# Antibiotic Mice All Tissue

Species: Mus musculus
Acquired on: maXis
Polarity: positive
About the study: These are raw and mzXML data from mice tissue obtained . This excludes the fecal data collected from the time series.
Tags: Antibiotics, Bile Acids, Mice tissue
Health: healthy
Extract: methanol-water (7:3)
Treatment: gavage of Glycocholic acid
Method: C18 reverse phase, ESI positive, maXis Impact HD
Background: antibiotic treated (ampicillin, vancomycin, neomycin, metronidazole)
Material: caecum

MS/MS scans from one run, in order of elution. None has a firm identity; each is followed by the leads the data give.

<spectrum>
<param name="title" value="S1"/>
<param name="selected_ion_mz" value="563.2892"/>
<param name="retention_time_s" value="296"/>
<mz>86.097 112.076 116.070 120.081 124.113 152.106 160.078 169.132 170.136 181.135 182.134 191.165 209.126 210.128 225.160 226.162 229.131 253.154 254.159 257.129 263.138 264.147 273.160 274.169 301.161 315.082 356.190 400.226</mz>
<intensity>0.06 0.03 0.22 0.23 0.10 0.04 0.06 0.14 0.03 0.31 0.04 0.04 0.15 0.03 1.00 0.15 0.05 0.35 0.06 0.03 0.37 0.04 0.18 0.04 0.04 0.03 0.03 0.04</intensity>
<assignment>"C5H12N+" "" "C5H10NO2+" "C8H10N+" "C8H14N+" "" "C7H14NOS+" "" "" "" "" "" "" "" "C12H21N2O2+" "" "" "C13H21N2O3+" "" "" "C14H19N2O3+" "" "" "" "C19H25OS+" "" "" ""</assignment>
</spectrum>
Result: Ion formula probably C28H43N4O6S+.

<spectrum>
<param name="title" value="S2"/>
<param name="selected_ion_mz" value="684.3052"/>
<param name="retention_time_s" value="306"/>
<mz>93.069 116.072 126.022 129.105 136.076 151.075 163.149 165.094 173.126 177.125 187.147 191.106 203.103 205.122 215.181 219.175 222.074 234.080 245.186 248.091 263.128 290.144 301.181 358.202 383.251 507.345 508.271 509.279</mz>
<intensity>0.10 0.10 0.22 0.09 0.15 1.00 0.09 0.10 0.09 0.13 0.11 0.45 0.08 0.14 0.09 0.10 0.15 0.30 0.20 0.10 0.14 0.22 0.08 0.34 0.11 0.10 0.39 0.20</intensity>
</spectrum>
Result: By mass alone: 136.076 C8H10NO+, 93.069 C7H9+.

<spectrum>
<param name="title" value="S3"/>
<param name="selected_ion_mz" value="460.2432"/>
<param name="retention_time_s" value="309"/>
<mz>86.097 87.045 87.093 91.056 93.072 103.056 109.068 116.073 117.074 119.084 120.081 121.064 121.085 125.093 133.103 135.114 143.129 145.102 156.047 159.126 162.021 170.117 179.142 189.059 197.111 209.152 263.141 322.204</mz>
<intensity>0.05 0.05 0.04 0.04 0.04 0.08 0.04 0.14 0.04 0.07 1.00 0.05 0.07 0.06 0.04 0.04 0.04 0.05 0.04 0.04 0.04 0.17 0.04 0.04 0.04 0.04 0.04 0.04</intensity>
<assignment>"C5H12N+" "C4H7O2+" "" "" "" "" "" "" "" "C9H11+" "C8H10N+" "C8H9O+" "" "" "" "" "" "" "" "" "" "C9H16NO2+" "" "" "" "" "" ""</assignment>
</spectrum>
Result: Ion formula probably C24H34N3O6+.
